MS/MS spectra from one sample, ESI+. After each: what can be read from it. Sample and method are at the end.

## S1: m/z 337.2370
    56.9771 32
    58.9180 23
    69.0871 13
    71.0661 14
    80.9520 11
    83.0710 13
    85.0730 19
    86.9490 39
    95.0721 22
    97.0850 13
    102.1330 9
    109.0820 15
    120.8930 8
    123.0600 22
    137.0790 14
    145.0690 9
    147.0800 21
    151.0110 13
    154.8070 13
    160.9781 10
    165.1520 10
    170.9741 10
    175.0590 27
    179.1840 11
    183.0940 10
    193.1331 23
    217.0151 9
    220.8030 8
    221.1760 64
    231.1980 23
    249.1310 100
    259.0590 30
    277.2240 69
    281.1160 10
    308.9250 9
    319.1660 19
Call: Tentative composition C20H33O4+. Some main peaks are unassigned, so the spectrum may be mixed. Elutes at 46.4 min.

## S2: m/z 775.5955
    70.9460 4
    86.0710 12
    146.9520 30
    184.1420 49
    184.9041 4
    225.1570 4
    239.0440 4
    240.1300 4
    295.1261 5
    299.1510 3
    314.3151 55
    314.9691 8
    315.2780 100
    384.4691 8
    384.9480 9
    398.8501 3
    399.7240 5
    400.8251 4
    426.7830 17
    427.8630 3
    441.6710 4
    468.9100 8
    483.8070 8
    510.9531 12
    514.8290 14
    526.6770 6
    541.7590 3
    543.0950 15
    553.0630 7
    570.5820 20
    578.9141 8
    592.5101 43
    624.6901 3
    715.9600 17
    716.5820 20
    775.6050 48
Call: A weak lead: PC 34:2, C42H80NO8P, [M+NH4]+. Elutes at 46.4 min.

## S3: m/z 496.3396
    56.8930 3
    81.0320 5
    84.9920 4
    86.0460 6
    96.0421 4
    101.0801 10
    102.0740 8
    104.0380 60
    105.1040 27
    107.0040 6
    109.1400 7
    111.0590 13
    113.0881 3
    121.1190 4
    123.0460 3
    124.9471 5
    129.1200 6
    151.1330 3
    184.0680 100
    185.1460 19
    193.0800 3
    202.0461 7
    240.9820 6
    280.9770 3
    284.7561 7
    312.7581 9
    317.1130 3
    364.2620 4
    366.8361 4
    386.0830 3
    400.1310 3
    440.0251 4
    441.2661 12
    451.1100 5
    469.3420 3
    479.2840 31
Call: Tentative composition C24H51NO7P+. Some main peaks are unassigned, so the spectrum may be mixed. Elutes at 46.4 min.

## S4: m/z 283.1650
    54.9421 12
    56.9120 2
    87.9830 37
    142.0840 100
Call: Tentative composition C14H23N2O4+. This scan alone may not settle the call. Some main peaks are unassigned, so the spectrum may be mixed. Elutes at 46.4 min.

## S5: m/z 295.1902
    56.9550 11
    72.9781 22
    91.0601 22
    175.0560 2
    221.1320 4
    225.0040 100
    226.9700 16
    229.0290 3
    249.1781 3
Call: Reads as siloxane background ion. This scan alone may not settle the call. Elutes at 46.4 min.

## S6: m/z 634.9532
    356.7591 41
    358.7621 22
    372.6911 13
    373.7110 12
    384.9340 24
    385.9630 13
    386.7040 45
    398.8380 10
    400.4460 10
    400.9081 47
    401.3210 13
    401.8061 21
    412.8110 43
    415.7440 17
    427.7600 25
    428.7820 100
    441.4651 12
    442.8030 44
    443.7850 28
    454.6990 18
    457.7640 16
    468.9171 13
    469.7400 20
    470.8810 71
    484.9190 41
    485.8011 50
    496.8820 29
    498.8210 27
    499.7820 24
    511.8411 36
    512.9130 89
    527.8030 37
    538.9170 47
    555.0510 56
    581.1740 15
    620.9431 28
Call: Reads as inorganic or metal-containing ion. Elutes at 46.4 min.

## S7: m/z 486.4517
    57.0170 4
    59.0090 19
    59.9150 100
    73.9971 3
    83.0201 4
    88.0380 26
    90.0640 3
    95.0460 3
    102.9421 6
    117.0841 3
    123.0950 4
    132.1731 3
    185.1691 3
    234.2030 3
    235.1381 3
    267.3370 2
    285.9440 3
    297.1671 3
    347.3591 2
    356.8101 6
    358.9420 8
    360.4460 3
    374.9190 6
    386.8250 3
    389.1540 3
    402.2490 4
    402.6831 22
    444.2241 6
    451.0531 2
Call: Tentative composition C29H60NO4+. Some main peaks are unassigned, so the spectrum may be mixed. Elutes at 46.4 min.

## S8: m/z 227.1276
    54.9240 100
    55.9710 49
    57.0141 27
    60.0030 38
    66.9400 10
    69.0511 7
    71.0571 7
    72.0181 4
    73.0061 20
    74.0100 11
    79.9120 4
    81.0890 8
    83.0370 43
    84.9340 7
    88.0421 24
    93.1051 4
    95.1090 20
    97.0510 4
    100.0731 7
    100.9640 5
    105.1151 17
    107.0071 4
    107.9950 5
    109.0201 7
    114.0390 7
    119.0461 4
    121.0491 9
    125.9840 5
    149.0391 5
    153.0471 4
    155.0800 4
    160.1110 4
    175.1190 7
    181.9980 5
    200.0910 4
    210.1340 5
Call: The ion is C12H19O4+. This scan alone may not settle the call. Some main peaks are unassigned, so the spectrum may be mixed. Elutes at 46.4 min.

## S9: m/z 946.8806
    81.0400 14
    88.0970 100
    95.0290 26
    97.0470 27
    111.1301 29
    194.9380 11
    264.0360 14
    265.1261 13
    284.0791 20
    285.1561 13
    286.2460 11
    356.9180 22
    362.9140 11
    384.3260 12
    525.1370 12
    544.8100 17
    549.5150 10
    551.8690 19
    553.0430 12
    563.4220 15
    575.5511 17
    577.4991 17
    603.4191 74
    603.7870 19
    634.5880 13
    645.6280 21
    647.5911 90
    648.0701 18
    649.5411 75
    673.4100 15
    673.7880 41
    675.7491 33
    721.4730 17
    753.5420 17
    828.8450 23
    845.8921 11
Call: Tentative composition C60H116NO6+. Some main peaks are unassigned, so the spectrum may be mixed. Elutes at 46.5 min.

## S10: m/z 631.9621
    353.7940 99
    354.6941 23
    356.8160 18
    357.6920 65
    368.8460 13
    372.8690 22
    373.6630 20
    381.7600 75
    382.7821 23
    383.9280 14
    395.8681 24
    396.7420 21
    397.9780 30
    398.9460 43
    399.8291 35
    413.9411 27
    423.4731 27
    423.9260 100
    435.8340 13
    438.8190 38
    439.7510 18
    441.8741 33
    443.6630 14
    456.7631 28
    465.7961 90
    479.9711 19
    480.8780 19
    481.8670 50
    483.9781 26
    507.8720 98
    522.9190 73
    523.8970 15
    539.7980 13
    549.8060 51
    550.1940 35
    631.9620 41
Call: Reads as inorganic or metal-containing ion. Elutes at 46.5 min.

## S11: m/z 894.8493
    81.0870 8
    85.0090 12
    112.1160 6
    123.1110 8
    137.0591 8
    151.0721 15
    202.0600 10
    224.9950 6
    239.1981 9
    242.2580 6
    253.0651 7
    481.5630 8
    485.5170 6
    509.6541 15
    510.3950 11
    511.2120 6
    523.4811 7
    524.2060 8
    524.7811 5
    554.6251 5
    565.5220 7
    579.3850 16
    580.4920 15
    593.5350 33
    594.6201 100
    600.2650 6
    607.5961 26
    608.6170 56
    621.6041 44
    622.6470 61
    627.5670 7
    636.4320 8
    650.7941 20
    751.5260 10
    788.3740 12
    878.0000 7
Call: Tentative composition C56H112NO6+. Elutes at 46.5 min.

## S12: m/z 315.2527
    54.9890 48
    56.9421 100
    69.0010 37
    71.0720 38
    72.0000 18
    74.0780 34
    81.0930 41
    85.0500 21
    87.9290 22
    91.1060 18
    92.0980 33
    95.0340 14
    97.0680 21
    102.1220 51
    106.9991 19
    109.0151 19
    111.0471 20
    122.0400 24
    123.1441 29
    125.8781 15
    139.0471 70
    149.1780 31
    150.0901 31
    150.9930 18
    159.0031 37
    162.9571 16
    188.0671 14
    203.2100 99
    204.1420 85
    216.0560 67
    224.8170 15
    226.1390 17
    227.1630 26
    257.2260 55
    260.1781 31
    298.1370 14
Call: The ion is C18H35O4+. This scan alone may not settle the call. Some main peaks are unassigned, so the spectrum may be mixed. Elutes at 46.5 min.

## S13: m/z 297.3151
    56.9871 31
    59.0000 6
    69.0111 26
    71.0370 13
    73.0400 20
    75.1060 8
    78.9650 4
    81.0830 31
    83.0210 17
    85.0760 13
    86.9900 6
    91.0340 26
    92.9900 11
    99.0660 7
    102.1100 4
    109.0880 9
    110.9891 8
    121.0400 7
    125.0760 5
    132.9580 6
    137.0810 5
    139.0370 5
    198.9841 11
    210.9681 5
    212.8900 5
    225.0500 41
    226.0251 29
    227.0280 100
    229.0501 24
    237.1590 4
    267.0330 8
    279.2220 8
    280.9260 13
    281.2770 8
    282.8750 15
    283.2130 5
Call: Not annotated. Elutes at 46.5 min.

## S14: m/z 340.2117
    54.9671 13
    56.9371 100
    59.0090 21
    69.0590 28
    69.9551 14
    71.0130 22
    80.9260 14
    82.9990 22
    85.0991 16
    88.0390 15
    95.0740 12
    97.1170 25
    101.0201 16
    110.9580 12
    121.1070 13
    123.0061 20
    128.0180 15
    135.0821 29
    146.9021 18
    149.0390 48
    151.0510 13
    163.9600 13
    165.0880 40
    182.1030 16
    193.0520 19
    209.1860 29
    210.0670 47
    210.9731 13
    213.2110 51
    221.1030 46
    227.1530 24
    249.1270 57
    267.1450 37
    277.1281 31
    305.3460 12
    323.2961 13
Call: Tentative composition C18H30NO5+. Elutes at 46.5 min.

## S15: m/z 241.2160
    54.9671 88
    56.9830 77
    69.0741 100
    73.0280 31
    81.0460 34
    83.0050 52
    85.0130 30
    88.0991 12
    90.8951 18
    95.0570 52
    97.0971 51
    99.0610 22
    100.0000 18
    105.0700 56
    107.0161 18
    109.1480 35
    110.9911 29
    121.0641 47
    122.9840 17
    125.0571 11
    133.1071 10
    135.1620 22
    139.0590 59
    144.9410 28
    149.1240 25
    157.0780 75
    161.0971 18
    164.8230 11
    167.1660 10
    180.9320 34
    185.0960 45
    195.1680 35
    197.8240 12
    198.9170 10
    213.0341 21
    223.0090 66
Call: Tentative composition C15H29O2+. Some main peaks are unassigned, so the spectrum may be mixed. Elutes at 46.5 min.

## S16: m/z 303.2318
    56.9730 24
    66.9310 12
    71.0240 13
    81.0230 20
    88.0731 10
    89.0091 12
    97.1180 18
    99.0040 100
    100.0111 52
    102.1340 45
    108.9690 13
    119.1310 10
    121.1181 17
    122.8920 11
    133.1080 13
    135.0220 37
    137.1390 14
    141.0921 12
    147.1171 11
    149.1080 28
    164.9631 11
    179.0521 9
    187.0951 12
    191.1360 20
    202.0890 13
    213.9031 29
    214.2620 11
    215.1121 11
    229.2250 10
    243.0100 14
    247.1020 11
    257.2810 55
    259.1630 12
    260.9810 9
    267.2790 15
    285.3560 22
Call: Tentative composition C20H31O2+. Some main peaks are unassigned, so the spectrum may be mixed. Elutes at 46.5 min.

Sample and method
Species: Homo sapiens
Acquired on: Orbitrap Eclipse
Material: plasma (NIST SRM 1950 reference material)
Method: MS/MS in quadrupole linear ion trap
Title: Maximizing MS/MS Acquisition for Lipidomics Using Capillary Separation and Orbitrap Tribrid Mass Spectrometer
